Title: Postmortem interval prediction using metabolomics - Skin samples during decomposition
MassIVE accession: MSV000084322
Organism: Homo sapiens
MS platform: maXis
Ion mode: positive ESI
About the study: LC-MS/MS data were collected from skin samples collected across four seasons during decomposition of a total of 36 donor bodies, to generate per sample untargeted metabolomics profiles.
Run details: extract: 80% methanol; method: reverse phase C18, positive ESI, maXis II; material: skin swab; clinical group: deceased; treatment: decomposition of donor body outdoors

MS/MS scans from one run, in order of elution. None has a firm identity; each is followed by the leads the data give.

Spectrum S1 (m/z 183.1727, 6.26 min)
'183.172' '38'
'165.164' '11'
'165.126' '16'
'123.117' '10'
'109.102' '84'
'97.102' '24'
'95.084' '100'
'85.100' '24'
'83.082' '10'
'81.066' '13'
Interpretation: The ion is C12H23O+. A better scan would help confirm this.
Assigned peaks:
165.164 = C12H21+ (loss of H2O)
123.117 = C9H15+ (loss of C3H8O)
109.102 = C8H13+ (loss of C4H10O)
97.102 = C7H13+ (loss of C5H10O)
85.100 = C6H13+ (loss of C6H10O)

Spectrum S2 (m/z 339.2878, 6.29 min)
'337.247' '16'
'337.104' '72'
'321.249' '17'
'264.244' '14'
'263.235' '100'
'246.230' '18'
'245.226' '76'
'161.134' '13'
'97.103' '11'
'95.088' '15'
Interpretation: Probably FA 18:2 ester of propylene glycol, C21H38O3, as [M+H]+.
Assigned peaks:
263.235 = C18H31O+ (loss of C3H8O2)
245.226 = C18H29+ (loss of C3H10O3)
161.134 = C12H17+
97.103 = C7H13+

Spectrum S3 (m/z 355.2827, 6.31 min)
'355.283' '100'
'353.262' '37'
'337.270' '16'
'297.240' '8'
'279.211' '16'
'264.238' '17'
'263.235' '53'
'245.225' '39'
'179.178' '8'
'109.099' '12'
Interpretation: Probably MG 18:2, C21H38O4, as [M+H]+.

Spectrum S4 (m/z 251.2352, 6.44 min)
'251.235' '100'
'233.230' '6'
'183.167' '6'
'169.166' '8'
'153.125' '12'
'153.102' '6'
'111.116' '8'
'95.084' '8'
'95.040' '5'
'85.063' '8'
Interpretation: Ion formula probably C17H31O+.

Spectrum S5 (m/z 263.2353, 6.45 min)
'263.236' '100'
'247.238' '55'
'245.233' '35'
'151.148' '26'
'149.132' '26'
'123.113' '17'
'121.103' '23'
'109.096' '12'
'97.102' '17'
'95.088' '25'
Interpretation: Ion formula probably C18H31O+.

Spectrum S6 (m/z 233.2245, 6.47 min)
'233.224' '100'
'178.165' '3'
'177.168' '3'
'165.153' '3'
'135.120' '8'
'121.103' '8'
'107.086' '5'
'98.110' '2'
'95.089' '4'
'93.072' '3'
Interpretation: Small ions: 107.086 C8H11+.

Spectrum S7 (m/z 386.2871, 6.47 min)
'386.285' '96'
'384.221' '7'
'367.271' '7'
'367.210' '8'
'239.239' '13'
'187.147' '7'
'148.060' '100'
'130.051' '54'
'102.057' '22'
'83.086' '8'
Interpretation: Small ions: 102.057 C4H8NO2+, 83.086 C6H11+.

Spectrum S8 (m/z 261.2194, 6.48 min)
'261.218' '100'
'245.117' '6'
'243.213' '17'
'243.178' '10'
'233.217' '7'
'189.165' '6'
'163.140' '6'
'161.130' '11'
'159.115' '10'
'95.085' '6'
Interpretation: Unknown.
